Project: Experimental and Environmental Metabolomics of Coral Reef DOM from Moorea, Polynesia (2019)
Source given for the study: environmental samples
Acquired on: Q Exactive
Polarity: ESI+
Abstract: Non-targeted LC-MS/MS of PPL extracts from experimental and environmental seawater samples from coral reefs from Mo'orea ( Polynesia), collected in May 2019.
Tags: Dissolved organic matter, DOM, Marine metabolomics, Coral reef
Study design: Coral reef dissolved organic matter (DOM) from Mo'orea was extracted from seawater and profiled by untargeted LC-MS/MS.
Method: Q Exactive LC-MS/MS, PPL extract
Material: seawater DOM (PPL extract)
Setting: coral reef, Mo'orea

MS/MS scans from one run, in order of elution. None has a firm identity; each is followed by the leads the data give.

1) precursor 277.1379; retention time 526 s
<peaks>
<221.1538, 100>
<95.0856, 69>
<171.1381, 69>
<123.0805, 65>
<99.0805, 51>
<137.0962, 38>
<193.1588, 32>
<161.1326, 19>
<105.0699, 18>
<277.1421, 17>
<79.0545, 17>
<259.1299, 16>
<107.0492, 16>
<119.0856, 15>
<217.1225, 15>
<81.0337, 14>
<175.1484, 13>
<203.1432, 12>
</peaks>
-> Low-mass fragments fit 161.1326 C12H17+, 137.0962 C9H13O+, 123.0805 C8H11O+, 119.0856 C9H11+, 107.0492 C7H7O+, 105.0699 C8H9+, 99.0805 C6H11O+, 95.0856 C7H11+, 81.0337 C5H5O+, 79.0545 C6H7+. Formula: undetermined. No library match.

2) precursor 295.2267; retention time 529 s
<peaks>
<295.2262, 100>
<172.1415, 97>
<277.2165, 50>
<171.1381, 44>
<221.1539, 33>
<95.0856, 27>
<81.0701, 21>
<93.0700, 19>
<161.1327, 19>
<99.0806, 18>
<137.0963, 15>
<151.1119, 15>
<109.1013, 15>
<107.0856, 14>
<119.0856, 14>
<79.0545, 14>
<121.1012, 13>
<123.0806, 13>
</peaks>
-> Ion formula C18H31O3+; adduct and structure open.
Peaks:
- 79.0545 C6H7+
- 81.0701 C6H9+
- 93.0700 C7H9+
- 95.0856 C7H11+
- 99.0806 C6H11O+
- 107.0856 C8H11+
- 109.1013 C8H13+
- 119.0856 C9H11+
- 121.1012 C9H13+
- 123.0806 C8H11O+
- 137.0963 C9H13O+
- 151.1119 C10H15O+
- 161.1327 C12H17+
- 171.1381 C10H19O2+
- 221.1539 C14H21O2+ loss of C4H10O
- 277.2165 C18H29O2+ loss of H2O
- 295.2262 C18H31O3+ (precursor)

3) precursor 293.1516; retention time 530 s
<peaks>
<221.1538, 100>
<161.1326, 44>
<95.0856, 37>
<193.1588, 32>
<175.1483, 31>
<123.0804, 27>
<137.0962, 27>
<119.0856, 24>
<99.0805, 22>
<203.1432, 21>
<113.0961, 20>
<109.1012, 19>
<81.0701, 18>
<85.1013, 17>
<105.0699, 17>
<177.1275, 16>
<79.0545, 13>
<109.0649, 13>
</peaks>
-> Low-mass fragments fit 161.1326 C12H17+, 137.0962 C9H13O+, 123.0804 C8H11O+, 119.0856 C9H11+, 113.0961 C7H13O+, 109.1012 C8H13+, 109.0649 C7H9O+, 105.0699 C8H9+, 99.0805 C6H11O+, 95.0856 C7H11+, 85.1013 C6H13+, 81.0701 C6H9+, 79.0545 C6H7+. Formula: undetermined. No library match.

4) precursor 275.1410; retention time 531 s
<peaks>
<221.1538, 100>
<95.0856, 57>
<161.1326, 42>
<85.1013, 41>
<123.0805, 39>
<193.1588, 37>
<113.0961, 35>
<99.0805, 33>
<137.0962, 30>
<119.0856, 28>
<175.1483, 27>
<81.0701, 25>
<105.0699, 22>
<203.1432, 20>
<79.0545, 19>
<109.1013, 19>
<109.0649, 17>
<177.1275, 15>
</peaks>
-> Low-mass fragments fit 161.1326 C12H17+, 137.0962 C9H13O+, 123.0805 C8H11O+, 119.0856 C9H11+, 113.0961 C7H13O+, 109.1013 C8H13+, 109.0649 C7H9O+, 105.0699 C8H9+, 99.0805 C6H11O+, 95.0856 C7H11+, 85.1013 C6H13+, 81.0701 C6H9+, 79.0545 C6H7+. Formula: undetermined. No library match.

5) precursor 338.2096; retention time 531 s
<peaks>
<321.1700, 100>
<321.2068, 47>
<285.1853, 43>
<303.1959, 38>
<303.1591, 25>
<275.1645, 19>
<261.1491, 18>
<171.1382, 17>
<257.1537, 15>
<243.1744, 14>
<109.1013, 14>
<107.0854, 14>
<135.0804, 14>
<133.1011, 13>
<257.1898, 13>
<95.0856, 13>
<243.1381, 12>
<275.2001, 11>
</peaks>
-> Low-mass fragments fit 171.1382 C10H19O2+, 135.0804 C9H11O+, 133.1011 C10H13+, 109.1013 C8H13+, 107.0854 C8H11+, 95.0856 C7H11+. Formula: undetermined. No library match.

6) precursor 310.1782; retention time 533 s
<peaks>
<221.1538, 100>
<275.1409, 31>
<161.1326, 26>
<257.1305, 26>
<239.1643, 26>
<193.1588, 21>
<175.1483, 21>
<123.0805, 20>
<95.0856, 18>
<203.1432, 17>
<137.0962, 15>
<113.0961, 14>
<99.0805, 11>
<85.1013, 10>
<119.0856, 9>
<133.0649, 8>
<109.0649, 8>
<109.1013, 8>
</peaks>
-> Ion formula probably C15H29KNO3+. Another ion of the same compound would help confirm this.
Peaks:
- 85.1013 C6H13+
- 95.0856 C7H11+
- 99.0805 C6H11O+
- 109.0649 C7H9O+
- 109.1013 C8H13+
- 113.0961 C7H13O+
- 119.0856 C9H11+
- 123.0805 C8H11O+
- 133.0649 C9H9O+
- 137.0962 C9H13O+
- 161.1326 C12H17+
- 175.1483 C13H19+
- 193.1588 C13H21O+
- 203.1432 C14H19O+
- 221.1538 C14H21O2+ loss of CH8KNO
- 239.1643 C14H23O3+ loss of CH6KN
- 257.1305 C15H22KO+ loss of 2 H2O + NH3
- 275.1409 C15H24KO2+ loss of H2O + NH3

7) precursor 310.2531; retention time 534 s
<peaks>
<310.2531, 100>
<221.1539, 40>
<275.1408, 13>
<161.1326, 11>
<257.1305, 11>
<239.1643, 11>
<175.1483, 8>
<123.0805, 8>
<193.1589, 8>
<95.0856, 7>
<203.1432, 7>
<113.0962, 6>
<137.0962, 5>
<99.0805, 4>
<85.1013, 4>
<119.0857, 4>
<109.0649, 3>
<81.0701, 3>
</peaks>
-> Low-mass fragments fit 161.1326 C12H17+, 119.0857 C9H11+, 109.0649 C7H9O+, 99.0805 C6H11O+, 95.0856 C7H11+, 85.1013 C6H13+, 81.0701 C6H9+. Formula: undetermined. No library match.

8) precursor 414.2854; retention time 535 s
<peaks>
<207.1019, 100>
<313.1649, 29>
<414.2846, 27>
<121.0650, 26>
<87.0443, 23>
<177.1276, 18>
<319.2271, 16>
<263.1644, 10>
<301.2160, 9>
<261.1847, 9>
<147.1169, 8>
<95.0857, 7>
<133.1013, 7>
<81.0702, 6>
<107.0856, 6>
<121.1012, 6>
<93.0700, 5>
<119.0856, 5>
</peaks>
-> Likely formula C22H36O6 ([M+NH4]+, ion C22H40NO6+).
Peaks:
- 81.0702 C6H9+
- 87.0443 C4H7O2+
- 93.0700 C7H9+
- 95.0857 C7H11+
- 107.0856 C8H11+
- 119.0856 C9H11+
- 121.0650 C8H9O+
- 121.1012 C9H13+
- 133.1013 C10H13+
- 147.1169 C11H15+
- 177.1276 C12H17O+
- 207.1019 C12H15O3+
- 301.2160 C20H29O2+
- 313.1649 C16H25O6+
- 319.2271 C20H31O3+ loss of C2H9NO3
- 414.2846 C22H40NO6+ (precursor)

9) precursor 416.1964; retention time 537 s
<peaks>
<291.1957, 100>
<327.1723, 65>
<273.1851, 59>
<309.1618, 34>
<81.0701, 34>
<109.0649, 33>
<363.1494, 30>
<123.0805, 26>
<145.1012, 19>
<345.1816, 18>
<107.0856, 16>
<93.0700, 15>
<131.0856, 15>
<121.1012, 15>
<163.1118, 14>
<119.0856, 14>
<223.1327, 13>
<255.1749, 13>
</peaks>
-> Low-mass fragments fit 163.1118 C11H15O+, 145.1012 C11H13+, 131.0856 C10H11+, 123.0805 C8H11O+, 121.1012 C9H13+, 119.0856 C9H11+, 109.0649 C7H9O+, 107.0856 C8H11+, 93.0700 C7H9+, 81.0701 C6H9+. Candidate ion formulas, none certain: C16H36NO7P2+ (score 0.16, explains 96%). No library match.

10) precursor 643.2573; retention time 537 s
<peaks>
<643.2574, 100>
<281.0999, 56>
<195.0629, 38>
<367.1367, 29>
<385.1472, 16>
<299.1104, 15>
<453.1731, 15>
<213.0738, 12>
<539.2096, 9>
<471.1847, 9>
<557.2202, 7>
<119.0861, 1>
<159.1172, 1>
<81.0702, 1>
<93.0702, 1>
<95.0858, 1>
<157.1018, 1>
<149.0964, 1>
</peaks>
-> [M+Na]+ of C28H44O15, probably CC(O)CC(=O)OC(C)CC(=O)OC(C)CC(=O)OC(C)CC(=O)OC(C)CC(=O)OC(C)CC(=O)OC(C)CC(=O)O. Likely class: Carboxylic acids and derivatives.
Peaks:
- 195.0629 C8H12NaO4+
- 213.0738 C8H14NaO5+
- 281.0999 C12H18NaO6+
- 299.1104 C12H20NaO7+
- 367.1367 C16H24NaO8+
- 385.1472 C16H26NaO9+
- 453.1731 C20H30NaO10+
- 471.1847 C20H32NaO11+
- 539.2096 C24H36NaO12+
- 557.2202 C24H38NaO13+ loss of C4H6O2
- 643.2574 C28H44NaO15+ (precursor)
Chance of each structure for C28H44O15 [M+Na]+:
- CC(O)CC(=O)OC(C)CC(=O)OC(C)CC(=O)OC(C)CC(=O)OC(C)CC(=O)OC(C)CC(=O)OC(C)CC(=O)O 0.79
- not listed 0.21

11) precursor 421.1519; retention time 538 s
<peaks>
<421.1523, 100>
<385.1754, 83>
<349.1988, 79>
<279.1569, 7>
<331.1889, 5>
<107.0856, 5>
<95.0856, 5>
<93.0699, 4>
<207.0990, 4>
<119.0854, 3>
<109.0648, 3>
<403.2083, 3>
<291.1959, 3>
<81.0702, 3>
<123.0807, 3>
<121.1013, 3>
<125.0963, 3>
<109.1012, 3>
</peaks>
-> Ion formula probably C18H32Cl2NaO5+.
Peaks:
- 93.0699 C7H9+
- 95.0856 C7H11+
- 107.0856 C8H11+
- 109.0648 C7H9O+
- 119.0854 C9H11+
- 207.0990 C10H16NaO3+
- 279.1569 C14H24NaO4+
- 385.1754 C18H31ClNaO5+ loss of HCl
- 421.1523 C18H32Cl2NaO5+ (precursor)

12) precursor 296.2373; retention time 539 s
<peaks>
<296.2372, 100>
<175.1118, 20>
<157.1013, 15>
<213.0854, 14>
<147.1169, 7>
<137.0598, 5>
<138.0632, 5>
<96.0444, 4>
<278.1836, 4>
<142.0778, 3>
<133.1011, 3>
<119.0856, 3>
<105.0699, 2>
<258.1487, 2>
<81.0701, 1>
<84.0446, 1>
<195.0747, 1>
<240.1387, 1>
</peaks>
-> Low-mass fragments fit 157.1013 C12H13+, 147.1169 C11H15+, 133.1011 C10H13+, 119.0856 C9H11+, 105.0699 C8H9+, 96.0444 C5H6NO+, 84.0446 C4H6NO+, 81.0701 C6H9+. Formula: undetermined. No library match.

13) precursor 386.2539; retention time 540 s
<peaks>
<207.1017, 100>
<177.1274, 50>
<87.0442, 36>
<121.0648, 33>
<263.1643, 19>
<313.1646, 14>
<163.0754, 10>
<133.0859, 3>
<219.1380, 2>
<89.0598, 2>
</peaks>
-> [M+NH4]+ of C20H32O6, probably Cc1cc(CCC(=O)OCCOCCOCCO)cc(C(C)(C)C)c1O. Likely class: Benzene and substituted derivatives.
Peaks:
- 87.0442 C4H7O2+
- 121.0648 C8H9O+
- 163.0754 C10H11O2+
- 177.1274 C12H17O+ (piece *Cc1cc(C)c(O)c(C(C)(C)C)c1)
- 207.1017 C12H15O3+
- 313.1646 C16H25O6+ (piece *c1cc(CCC(=O)OCCOCCOCCO)cc(C)c1O)
Chance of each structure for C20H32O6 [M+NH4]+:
- Cc1cc(CCC(=O)OCCOCCOCCO)cc(C(C)(C)C)c1O 0.80
- not listed 0.20

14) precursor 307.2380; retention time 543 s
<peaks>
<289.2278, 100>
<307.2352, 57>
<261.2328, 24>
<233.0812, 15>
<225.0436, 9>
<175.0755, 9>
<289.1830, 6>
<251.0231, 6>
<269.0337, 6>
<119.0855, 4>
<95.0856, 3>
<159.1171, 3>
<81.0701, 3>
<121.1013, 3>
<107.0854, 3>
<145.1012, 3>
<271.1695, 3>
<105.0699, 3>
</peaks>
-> Mass differences fit H2O to 289.2278, CH2O2 to 261.2328. Candidate ion formulas, none certain: C18H31N2O2+ (score 0.90, explains 58%). The first would be C18H30N2O2 as [M+H]+. Assuming C18H31N2O2+: fragments: 289.2278 C18H29N2O+, 261.2328 C17H29N2+. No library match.

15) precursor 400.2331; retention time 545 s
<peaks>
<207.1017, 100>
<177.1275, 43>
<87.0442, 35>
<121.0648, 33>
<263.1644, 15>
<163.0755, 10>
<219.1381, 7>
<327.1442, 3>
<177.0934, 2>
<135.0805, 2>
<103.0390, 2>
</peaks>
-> Likely formula C20H30O7 ([M+NH4]+, ion C20H34NO7+). Likely class: Benzene and substituted derivatives.
Peaks:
- 87.0442 C4H7O2+
- 121.0648 C8H9O+
- 163.0755 C10H11O2+
- 177.1275 C12H17O+
- 207.1017 C12H15O3+
- 219.1381 C14H19O2+
- 263.1644 C16H23O3+
Chance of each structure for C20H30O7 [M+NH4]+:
- Cc1cc(CCC(=O)OCCOCCOCC(=O)O)cc(C(C)(C)C)c1O (in silico) 0.10
- not listed 0.90

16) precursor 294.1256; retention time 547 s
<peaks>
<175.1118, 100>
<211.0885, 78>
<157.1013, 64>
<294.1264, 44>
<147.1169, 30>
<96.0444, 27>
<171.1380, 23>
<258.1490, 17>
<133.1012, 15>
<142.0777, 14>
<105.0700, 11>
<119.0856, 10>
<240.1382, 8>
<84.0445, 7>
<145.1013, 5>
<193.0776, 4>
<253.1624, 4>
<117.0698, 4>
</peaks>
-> Mass differences fit HCl to 258.1490. Candidate ion formulas, none certain: C16H21ClNO2+ (score 0.58, explains 95%). The first would be C16H20ClNO2 as [M+H]+. Assuming C16H21ClNO2+: main product ions: 258.1490 C16H20NO2+, 240.1382 C16H18NO+, 211.0885 C12H16ClO+, 193.0776 C12H14Cl+, 175.1118 C12H15O+, 171.1380 C10H19O2+, 157.1013 C12H13+, 147.1169 C11H15+, 145.1013 C11H13+, 133.1012 C10H13+, 119.0856 C9H11+, 105.0700 C8H9+, 96.0444 C5H6NO+, 84.0445 C4H6NO+. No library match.

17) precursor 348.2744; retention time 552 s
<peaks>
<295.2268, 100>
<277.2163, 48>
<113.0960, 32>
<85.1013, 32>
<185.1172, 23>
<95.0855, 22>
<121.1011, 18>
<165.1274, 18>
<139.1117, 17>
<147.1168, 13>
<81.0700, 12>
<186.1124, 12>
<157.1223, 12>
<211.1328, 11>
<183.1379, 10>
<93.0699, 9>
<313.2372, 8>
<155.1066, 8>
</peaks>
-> Tentatively the lipid FA 18:1;O3 (C18H34O5, [M+NH4]+).
Peaks:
- 81.0700 C6H9+
- 85.1013 C6H13+
- 93.0699 C7H9+
- 95.0855 C7H11+
- 113.0960 C7H13O+
- 121.1011 C9H13+
- 139.1117 C9H15O+
- 147.1168 C11H15+
- 155.1066 C9H15O2+
- 157.1223 C9H17O2+
- 165.1274 C11H17O+
- 183.1379 C11H19O2+
- 185.1172 C10H17O3+
- 186.1124 C9H16NO3+
- 277.2163 C18H29O2+ loss of H9NO3
- 295.2268 C18H31O3+ loss of 2 H2O + NH3
- 313.2372 C18H33O4+ loss of H2O + NH3

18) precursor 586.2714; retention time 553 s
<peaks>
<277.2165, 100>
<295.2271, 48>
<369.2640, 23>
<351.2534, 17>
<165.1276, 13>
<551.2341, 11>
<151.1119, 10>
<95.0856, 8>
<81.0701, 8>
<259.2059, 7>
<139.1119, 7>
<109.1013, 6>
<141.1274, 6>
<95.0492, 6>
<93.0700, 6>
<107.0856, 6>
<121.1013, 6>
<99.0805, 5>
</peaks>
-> Mass differences fit H2O + NH3 to 551.2341. Candidate ion formulas, none certain: C24H44NO15+ (score 0.81, explains 100%). The first would be C24H40O15 as [M+NH4]+. Assuming C24H44NO15+: main product ions: 551.2341 C24H39O14+, 369.2640 C21H37O5+, 351.2534 C21H35O4+, 295.2271 C18H31O3+, 277.2165 C18H29O2+, 259.2059 C18H27O+, 165.1276 C11H17O+, 151.1119 C10H15O+, 141.1274 C9H17O+, 139.1119 C9H15O+, 121.1013 C9H13+, 109.1013 C8H13+, 107.0856 C8H11+, 99.0805 C6H11O+, 95.0856 C7H11+, 95.0492 C6H7O+, 93.0700 C7H9+, 81.0701 C6H9+. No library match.

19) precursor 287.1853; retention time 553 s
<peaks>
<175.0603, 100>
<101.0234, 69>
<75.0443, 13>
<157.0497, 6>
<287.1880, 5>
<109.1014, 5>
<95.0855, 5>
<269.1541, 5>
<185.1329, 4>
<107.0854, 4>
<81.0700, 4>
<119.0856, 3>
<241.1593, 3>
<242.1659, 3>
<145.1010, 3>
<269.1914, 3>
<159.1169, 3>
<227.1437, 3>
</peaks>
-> Ion formula probably C15H27O5+.
Peaks:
- 75.0443 C3H7O2+
- 95.0855 C7H11+
- 101.0234 C4H5O3+
- 109.1014 C8H13+
- 157.0497 C7H9O4+
- 175.0603 C7H11O5+
- 185.1329 C14H17+
- 287.1880 C15H27O5+ (precursor)

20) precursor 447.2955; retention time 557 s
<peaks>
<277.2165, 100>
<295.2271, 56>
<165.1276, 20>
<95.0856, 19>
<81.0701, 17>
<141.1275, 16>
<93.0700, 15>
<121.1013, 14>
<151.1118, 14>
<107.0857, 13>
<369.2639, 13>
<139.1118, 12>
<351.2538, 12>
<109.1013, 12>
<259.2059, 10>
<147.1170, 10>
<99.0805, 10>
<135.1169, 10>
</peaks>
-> Candidate ion formulas, none certain: C23H43O8+ (score 0.87, explains 84%). The first would be C23H42O8 as [M+H]+. Assuming C23H43O8+: assigned ions: 369.2639 C21H37O5+, 351.2538 C21H35O4+, 295.2271 C18H31O3+, 165.1276 C11H17O+, 151.1118 C10H15O+, 147.1170 C11H15+, 141.1275 C9H17O+, 139.1118 C9H15O+, 135.1169 C10H15+, 121.1013 C9H13+, 109.1013 C8H13+, 107.0857 C8H11+, 99.0805 C6H11O+, 95.0856 C7H11+, 93.0700 C7H9+, 81.0701 C6H9+. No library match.

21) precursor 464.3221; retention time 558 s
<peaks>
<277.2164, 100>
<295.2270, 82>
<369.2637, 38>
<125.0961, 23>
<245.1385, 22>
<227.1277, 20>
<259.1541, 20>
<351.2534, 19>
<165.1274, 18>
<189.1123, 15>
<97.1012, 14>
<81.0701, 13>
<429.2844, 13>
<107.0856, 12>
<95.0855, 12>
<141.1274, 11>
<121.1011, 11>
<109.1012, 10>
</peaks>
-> Mass differences fit H2O + NH3 to 429.2844. Low-mass fragments fit 165.1274 C11H17O+, 141.1274 C9H17O+, 125.0961 C8H13O+, 121.1011 C9H13+, 109.1012 C8H13+, 107.0856 C8H11+, 97.1012 C7H13+, 95.0855 C7H11+, 81.0701 C6H9+. Candidate ion formulas, none certain: C23H46NO8+ (score 0.38, explains 79%). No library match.

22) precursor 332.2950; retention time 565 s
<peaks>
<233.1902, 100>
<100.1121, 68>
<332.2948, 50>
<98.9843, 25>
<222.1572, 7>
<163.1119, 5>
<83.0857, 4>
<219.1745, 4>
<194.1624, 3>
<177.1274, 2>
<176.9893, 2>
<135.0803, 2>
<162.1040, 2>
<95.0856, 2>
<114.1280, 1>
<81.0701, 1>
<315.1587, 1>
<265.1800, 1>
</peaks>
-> Likely formula C22H37NO ([M+H]+, ion C22H38NO+).
Peaks:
- 83.0857 C6H11+
- 100.1121 C6H14N+
- 163.1119 C11H15O+
- 233.1902 C16H25O+ loss of C6H13N
- 332.2948 C22H38NO+ (precursor)

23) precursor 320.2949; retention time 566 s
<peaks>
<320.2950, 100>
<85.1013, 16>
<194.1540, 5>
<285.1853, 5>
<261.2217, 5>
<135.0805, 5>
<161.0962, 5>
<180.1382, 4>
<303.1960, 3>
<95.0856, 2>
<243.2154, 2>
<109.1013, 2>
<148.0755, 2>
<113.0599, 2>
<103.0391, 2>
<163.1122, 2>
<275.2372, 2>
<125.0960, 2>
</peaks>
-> Ion formula probably C21H38NO+.
Peaks:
- 85.1013 C6H13+
- 95.0856 C7H11+
- 109.1013 C8H13+
- 125.0960 C8H13O+
- 135.0805 C9H11O+
- 161.0962 C11H13O+
- 163.1122 C11H15O+
- 180.1382 C11H18NO+
- 194.1540 C12H20NO+
- 261.2217 C18H29O+ loss of C3H9N
- 275.2372 C19H31O+ loss of C2H7N
- 320.2950 C21H38NO+ (precursor)

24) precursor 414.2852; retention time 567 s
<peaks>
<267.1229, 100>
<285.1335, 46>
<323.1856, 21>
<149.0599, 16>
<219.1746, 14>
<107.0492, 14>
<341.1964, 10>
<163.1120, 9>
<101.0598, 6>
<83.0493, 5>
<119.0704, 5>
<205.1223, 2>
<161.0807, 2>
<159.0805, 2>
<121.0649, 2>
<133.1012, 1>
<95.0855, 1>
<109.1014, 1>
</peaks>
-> Ion formula C22H40NO6+; adduct and structure open. Much of the strong signal is not assigned to this ion.

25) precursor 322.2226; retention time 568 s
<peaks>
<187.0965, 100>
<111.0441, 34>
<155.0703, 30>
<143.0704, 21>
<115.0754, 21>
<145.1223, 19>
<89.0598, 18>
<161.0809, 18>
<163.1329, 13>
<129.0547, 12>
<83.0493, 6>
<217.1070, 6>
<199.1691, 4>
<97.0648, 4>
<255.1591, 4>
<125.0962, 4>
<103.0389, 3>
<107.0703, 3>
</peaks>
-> Ion formula C15H32NO6+; adduct and structure open.
Peaks:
- 83.0493 C5H7O+
- 89.0598 C4H9O2+
- 97.0648 C6H9O+
- 111.0441 C6H7O2+
- 115.0754 C6H11O2+
- 129.0547 C6H9O3+
- 143.0704 C7H11O3+
- 145.1223 C8H17O2+
- 155.0703 C8H11O3+
- 161.0809 C7H13O4+
- 163.1329 C8H19O3+
- 199.1691 C12H23O2+
